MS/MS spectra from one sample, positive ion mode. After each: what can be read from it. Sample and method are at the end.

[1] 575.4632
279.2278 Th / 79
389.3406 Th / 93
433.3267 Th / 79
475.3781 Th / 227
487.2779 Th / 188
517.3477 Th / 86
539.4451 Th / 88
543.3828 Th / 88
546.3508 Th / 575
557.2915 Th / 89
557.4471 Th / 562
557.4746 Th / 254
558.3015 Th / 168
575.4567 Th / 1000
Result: Mass differences fit 2 H2O to 539.4451. Retention 142 s.

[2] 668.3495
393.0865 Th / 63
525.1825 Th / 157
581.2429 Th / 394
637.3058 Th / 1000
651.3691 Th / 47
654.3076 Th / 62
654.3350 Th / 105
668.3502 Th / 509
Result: Mass differences fit CH5N to 637.3058. Ranked ion formulas (unconfirmed): C30H54NO15+ (score 0.39, explains 70%). Retention 160 s.

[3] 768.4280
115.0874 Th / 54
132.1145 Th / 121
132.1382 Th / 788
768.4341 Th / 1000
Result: By mass alone: 132.1382 C7H18NO+, 115.0874 C5H11N2O+. Retention 160 s.

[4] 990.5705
353.2660 Th / 86
659.2893 Th / 702 <C34H46NO10P+•>
660.2904 Th / 1000
805.3223 Th / 61
990.5681 Th / 968 <precursor>
Result: Ion formula probably C53H85NO14P+. Confidence 0.71. Retention 163 s.
Candidates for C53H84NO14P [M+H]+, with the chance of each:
- Ridaforolimus, COC1CC2CCC(C)C(O)(O2)C(=O)C(=O)N2CCCCC2C(=O)OC(C(C)CC2CCC(OP(C)(C)=O)C(OC)C2)CC(=O)C(C)C=C(C)C(O)C(OC)C(=O)C(C)CC(C)C=CC=CC=C1C 0.39
- COC1CC2CCC(C)C(O)(O2)C(=O)C(=O)N2CCCCC2C(=O)OC(C(C)CC2CCC(OP(C)(C)=O)C(OC)C2)CC(=O)C(C)=CC(C)C(O)C(OC)C(=O)C(C)CC(C)C=CC=CC=C1C 0.03
- not listed 0.58

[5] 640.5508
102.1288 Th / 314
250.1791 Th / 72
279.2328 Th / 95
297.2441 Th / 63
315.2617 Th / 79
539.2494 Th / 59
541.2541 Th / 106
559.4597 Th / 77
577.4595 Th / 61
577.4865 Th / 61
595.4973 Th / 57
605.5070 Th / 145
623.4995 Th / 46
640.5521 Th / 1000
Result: Ion formula probably C38H74NO6+. Retention 171 s.

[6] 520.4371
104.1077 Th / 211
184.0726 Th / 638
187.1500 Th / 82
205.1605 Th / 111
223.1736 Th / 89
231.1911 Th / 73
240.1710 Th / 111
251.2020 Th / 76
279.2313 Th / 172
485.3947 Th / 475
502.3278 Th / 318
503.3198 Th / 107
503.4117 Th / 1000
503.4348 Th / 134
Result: Mass differences fit NH3 to 503.4117. By mass alone: 104.1077 C5H14NO+. Commonly read as 104.1077 (choline), though other structures fit. Retention 172 s.

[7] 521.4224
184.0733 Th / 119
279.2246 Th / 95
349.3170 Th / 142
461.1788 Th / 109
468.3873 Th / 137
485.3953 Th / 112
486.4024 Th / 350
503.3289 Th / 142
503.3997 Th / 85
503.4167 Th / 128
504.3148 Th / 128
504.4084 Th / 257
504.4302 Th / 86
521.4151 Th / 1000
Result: No confident match or formula. Retention 173 s.

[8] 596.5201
279.2336 Th / 70 <C18H31O2+>
525.4656 Th / 111 <C36H61O2+ loss of H9NO3>
543.4757 Th / 358 <C36H63O3+ loss of 2 H2O + NH3>
561.4887 Th / 1000 <C36H65O4+ loss of H2O + NH3>
579.4961 Th / 268 <C36H67O5+ loss of NH3>
596.5230 Th / 315 <precursor>
Result: Ion formula probably C36H70NO5+. Confidence 0.76. Retention 173 s.

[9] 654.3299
525.1805 Th / 75 <C25H35O8P2+ loss of C8H19N>
581.2405 Th / 316 <C29H43O8P2+ loss of C4H11N>
637.3041 Th / 1000 <C33H51O8P2+ loss of NH3>
654.3320 Th / 181 <precursor>
Result: [M+NH4]+ of C33H50O8P2; best candidate, uncertain: CC(C)(C)c1ccc(OP2(=O)OCC3(CO2)COP(=O)(Oc2ccc(C(C)(C)C)cc2C(C)(C)C)OC3)c(C(C)(C)C)c1. Confidence 0.63. Retention 183 s.
Candidates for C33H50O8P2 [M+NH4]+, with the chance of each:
- CC(C)(C)c1ccc(OP2(=O)OCC3(CO2)COP(=O)(Oc2ccc(C(C)(C)C)cc2C(C)(C)C)OC3)c(C(C)(C)C)c1 0.63
- not listed 0.37

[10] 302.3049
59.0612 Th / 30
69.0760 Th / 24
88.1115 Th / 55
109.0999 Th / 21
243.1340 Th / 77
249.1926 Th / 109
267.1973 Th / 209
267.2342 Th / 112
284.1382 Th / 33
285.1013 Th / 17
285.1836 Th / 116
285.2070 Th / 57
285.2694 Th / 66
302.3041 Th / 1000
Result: Ion formula probably C18H40NO2+. Retention 184 s.

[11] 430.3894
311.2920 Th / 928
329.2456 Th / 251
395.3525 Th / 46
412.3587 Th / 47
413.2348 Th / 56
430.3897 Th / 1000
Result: Ion formula probably C25H52NO4+. This scan alone may not settle the call. Retention 185 s.

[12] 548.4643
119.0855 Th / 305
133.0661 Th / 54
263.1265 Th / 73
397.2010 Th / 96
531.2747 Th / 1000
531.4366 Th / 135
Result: Mass differences fit NH3 to 531.4366. By mass alone: 119.0855 C9H11+. Retention 206 s.

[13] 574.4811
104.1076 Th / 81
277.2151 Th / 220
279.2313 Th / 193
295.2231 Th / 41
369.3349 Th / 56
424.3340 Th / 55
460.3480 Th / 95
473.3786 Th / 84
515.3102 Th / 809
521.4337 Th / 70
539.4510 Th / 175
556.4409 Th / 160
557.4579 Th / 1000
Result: Mass differences fit NH3 to 557.4579. By mass alone: 104.1076 C5H14NO+. Retention 206 s.

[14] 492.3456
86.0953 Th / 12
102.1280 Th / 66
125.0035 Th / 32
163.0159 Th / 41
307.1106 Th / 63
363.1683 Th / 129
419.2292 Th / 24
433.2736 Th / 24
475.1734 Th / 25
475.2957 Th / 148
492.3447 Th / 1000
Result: Mass differences fit C3H9N to 433.2736. By mass alone: 102.1280 C6H16N+. Retention 208 s.

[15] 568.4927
251.2017 Th / 47 <C16H27O2+>
265.2147 Th / 78
279.2302 Th / 231
389.3347 Th / 46
469.4475 Th / 53
487.4579 Th / 96
497.4309 Th / 249
515.4437 Th / 287 <C34H59O3+ loss of 2 H2O + NH3>
533.4586 Th / 1000 <C34H61O4+ loss of H2O + NH3>
551.4679 Th / 182 <C34H63O5+ loss of NH3>
568.4938 Th / 389 <precursor>
Result: Ion formula probably C34H66NO5+. Confidence 0.58. Retention 209 s.

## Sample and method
Run type: pooled QC
Method: positive mode
Dataset: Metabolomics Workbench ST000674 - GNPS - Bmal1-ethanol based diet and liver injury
